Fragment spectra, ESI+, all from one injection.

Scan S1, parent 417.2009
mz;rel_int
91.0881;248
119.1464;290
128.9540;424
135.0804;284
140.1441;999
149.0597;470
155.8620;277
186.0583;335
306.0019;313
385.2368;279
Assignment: By mass alone: 140.1441 C9H18N+, 135.0804 C9H11O+. It comes off at 351 s.

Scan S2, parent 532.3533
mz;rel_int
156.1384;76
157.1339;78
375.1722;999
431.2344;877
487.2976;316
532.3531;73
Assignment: Precursor loses C2H7N to 487.2976. By mass alone: 157.1339 C8H17N2O+, 156.1384 C9H18NO+. It comes off at 441 s.

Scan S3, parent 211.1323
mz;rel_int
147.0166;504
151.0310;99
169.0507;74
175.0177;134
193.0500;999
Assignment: The ion is C12H19O3+. A better scan would help confirm this. Some main peaks are unassigned, so the spectrum may be mixed. It comes off at 278 s.

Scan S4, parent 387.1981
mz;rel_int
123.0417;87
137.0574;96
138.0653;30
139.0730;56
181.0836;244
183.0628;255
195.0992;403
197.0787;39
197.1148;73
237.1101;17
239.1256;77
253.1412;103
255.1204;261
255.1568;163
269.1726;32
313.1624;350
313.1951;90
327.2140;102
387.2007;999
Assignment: Likely formula C17H32O8 ([M+Na]+, ion C17H32NaO8+). Confidence 0.85. It comes off at 269 s.

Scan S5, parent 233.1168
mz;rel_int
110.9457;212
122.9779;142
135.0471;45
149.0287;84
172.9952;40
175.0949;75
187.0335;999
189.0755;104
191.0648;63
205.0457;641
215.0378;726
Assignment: The ion is C14H17O3+. A better scan would help confirm this. Some main peaks are unassigned, so the spectrum may be mixed. It comes off at 342 s.

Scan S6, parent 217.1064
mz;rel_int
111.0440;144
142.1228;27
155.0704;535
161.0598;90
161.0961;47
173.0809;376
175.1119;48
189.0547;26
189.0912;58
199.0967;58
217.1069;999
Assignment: Best ion formula, uncertain: C10H17O5+. This spectrum alone may not be enough to confirm it. Confidence 0.71. It comes off at 287 s.
Candidates, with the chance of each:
0.27 Lactone G (AA-DEG), O=C1CCCCC(=O)OCCOCCO1 as [M+H]+
0.11 bis(2-hydroxyethyl) hexanedioate, O=C(CCCCC(=O)OCCO)OCCO as [M+H-H2O]+
0.62 something else

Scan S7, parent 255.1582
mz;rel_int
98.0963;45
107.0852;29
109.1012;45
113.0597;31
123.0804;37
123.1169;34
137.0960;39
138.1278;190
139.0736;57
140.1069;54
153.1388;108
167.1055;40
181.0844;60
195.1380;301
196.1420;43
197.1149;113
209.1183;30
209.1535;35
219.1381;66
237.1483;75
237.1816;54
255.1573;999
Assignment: Precursor loses H2O to 237.1483, 2 H2O to 219.1381, C2H4O2 to 195.1380, C6H10O4 to 109.1012. By mass alone: 153.1388 C9H17N2+, 138.1278 C9H16N+, 137.0960 C9H13O+, 123.1169 C9H15+, 123.0804 C8H11O+, 113.0597 C6H9O2+, 109.1012 C8H13+, 98.0963 C6H12N+. It comes off at 322 s.

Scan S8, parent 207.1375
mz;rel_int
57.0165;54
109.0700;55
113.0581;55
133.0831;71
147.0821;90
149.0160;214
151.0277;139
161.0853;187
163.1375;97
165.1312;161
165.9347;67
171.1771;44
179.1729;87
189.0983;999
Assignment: The ion is C13H19O2+. A better scan would help confirm this. Some main peaks are unassigned, so the spectrum may be mixed. It comes off at 333 s.

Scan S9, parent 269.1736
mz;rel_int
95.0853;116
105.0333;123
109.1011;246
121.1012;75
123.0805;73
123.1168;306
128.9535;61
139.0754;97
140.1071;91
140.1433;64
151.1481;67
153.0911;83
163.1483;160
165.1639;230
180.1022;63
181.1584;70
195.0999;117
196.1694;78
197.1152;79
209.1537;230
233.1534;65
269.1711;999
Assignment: Precursor loses 2 H2O to 233.1534, C2H4O2 to 209.1537, C6H10O4 to 123.1168. By mass alone: 165.1639 C12H21+, 163.1483 C12H19+, 151.1481 C11H19+, 123.1168 C9H15+, 123.0805 C8H11O+, 121.1012 C9H13+, 109.1011 C8H13+, 95.0853 C7H11+. It comes off at 297 s.

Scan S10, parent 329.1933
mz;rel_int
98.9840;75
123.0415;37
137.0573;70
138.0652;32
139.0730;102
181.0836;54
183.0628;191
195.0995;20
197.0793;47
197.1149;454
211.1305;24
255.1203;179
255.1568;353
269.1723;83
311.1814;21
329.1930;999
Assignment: Ranked ion formulas (unconfirmed): C15H30NaO6+ (93% of fragment height). Precursor loses C2H4O2 to 269.1723. It comes off at 286 s.

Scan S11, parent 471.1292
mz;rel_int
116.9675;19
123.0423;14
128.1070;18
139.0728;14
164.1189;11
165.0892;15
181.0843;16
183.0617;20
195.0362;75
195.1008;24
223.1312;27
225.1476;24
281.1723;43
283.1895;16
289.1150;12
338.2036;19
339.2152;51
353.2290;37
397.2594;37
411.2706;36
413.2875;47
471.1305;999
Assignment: Best ion formula, uncertain: C19H30NaO8P2+. This ion alone may not settle the call. It comes off at 396 s.

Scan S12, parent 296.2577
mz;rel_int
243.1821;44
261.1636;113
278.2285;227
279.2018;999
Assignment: The ion is C18H34NO2+. A better scan would help confirm this. Some main peaks are unassigned, so the spectrum may be mixed. It comes off at 379 s.

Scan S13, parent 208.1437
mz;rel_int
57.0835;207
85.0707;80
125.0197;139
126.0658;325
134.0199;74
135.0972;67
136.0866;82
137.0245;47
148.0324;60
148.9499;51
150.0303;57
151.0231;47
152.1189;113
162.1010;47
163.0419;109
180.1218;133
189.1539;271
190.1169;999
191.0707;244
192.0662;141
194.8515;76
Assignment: The ion is C11H18N3O+. A better scan would help confirm this. Some main peaks are unassigned, so the spectrum may be mixed. It comes off at 496 s.

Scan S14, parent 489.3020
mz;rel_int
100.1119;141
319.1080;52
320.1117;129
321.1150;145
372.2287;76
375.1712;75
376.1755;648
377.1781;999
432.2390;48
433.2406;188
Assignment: Precursor loses C4H8 to 433.2406. By mass alone: 100.1119 C6H14N+. It comes off at 370 s.

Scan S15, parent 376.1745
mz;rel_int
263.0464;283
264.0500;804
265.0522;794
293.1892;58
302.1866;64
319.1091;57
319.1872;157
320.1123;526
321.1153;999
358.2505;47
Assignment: Best ion formula, uncertain: C20H26NO6+. A better scan would help confirm this. It comes off at 363 s.

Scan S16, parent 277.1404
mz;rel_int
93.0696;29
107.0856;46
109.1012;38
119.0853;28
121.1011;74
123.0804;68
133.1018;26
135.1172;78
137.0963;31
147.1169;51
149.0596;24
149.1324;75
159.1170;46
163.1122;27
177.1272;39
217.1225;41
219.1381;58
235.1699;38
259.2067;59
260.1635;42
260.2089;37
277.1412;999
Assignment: Best ion formula, uncertain: C14H22NaO4+. A better scan would help confirm this. Confidence 0.72. It comes off at 272 s.

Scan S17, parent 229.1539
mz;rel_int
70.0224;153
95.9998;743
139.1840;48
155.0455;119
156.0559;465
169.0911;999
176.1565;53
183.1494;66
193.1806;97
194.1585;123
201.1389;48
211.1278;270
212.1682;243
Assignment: Best ion formula, uncertain: C11H21N2O3+. A better scan would help confirm this. Some main peaks are unassigned, so the spectrum may be mixed. It comes off at 311 s.

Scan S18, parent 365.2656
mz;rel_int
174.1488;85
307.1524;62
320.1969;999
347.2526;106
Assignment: By mass alone: 174.1488 C9H20NO2+. It comes off at 291 s.

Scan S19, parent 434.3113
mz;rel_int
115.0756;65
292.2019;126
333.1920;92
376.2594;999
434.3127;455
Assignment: By mass alone: 115.0756 C6H11O2+. It comes off at 384 s.

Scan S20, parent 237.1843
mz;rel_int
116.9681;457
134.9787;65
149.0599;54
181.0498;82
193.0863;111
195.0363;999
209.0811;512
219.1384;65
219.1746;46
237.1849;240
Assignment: The ion is C15H25O2+. A better scan would help confirm this. Some main peaks are unassigned, so the spectrum may be mixed. It comes off at 464 s.

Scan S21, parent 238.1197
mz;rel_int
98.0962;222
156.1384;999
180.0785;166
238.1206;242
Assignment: Ranked ion formulas (unconfirmed): C9H21NO4P+ (90% of fragment height). By mass alone: 156.1384 C9H18NO+, 98.0962 C6H12N+. It comes off at 281 s.

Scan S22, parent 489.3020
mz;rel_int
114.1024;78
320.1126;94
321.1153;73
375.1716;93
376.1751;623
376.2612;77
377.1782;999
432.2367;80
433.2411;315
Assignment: Precursor loses C4H8 to 433.2411. By mass alone: 114.1024 C5H12N3+. It comes off at 432 s.

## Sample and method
Species: Homo sapiens
Mass spectrometer: LTQ Orbitrap Velos
Material: Calu-3 2B4 cells
Method: lipidomics, positive mode
Treatment: MERS-CoV delta35 mutant infection
Time: 18 hours
Dataset: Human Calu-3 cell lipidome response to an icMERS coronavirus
